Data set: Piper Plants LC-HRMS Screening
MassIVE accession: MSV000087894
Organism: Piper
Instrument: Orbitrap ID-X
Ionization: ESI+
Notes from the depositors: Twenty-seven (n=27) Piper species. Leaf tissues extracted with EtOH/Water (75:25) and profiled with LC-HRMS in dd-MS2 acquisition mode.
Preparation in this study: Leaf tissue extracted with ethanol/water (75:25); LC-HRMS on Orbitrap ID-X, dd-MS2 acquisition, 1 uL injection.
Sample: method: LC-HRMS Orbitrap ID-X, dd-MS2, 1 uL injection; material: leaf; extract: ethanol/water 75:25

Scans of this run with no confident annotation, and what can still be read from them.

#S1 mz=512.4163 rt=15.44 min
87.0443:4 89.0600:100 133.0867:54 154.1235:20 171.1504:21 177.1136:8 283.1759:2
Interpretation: Tentative composition C26H58NO8+. The call may need more than this one scan.
Possible structures for C26H54O8 [M+NH4]+ (probability): Dodecylheptaglycol, CCCCCCCCCCCCOCCOCCOCCOCCOCCOCCOCCO: 0.39; none of these: 0.61

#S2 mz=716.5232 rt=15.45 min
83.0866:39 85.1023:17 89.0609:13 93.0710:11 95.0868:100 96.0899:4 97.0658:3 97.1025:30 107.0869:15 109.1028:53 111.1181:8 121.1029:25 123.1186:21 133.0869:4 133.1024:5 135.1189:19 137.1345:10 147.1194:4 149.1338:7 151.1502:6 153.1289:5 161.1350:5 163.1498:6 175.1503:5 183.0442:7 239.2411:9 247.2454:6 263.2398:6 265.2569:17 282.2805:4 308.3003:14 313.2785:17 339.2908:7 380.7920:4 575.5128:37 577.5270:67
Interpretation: The ion is C39H75NO8P+.

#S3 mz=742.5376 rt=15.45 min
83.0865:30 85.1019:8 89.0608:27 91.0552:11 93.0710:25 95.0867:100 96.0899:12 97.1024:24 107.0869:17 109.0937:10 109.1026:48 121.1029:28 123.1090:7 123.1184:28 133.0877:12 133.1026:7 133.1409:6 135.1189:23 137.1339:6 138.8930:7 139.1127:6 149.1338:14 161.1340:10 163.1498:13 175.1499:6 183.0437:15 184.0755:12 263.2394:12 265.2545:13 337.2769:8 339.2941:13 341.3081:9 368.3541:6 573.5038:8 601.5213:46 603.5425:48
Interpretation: The ion is C41H77NO8P+.

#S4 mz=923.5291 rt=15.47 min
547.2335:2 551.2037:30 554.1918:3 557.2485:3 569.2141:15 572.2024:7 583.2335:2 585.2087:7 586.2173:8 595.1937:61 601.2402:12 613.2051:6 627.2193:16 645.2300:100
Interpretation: Likely formula C55H72N4O7 ([M+Na]+, ion C55H72N4NaO7+). Another ion of the same compound would help confirm this.

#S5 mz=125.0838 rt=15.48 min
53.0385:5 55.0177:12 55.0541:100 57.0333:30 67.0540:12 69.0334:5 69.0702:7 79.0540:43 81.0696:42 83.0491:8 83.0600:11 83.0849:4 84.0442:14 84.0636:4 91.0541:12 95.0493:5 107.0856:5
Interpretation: By mass alone: 81.0696 C6H9+, 79.0540 C6H7+, 55.0541 C4H7+. No formula scored well. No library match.

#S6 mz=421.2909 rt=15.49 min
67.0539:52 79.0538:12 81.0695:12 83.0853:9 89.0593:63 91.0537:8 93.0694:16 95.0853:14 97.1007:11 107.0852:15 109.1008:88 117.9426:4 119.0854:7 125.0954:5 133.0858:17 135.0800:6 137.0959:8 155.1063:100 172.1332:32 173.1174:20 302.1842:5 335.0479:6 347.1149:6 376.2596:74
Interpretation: By mass alone: 155.1063 C9H15O2+, 109.1008 C8H13+, 89.0593 C4H9O2+. No formula scored well. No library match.

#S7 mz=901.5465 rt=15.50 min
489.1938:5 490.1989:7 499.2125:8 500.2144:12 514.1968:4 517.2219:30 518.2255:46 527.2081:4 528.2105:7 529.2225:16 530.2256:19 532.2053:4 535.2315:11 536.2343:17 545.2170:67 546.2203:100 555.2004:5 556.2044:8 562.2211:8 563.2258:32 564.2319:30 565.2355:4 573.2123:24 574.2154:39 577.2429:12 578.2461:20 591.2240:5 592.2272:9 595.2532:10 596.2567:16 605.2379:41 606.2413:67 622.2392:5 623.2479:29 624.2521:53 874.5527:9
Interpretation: Likely formula C55H72N4O7 ([M+H]+, ion C55H73N4O7+). This scan alone may not settle the call.
Possible structures for C55H72N4O7 [M+H]+ (probability): C=Cc1c(C)c2cc3nc(c4c5[nH]c(cc6nc(cc1[nH]2)C(C=O)=C6CC)c(C)c5C(=O)C4(O)C(=O)OC)C(CCC(=O)OCC=C(C)CCCC(C)CCCC(C)CCCC(C)C)C3C: 0.23; none of these: 0.77

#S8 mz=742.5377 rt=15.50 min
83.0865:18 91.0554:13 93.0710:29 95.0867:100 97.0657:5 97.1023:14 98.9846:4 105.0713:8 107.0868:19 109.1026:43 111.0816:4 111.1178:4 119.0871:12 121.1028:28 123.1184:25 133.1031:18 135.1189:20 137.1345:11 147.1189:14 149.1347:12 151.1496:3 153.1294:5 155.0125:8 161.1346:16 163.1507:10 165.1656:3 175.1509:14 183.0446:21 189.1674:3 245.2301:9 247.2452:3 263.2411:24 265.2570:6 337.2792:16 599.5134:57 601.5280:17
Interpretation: The ion is C41H77NO8P+.
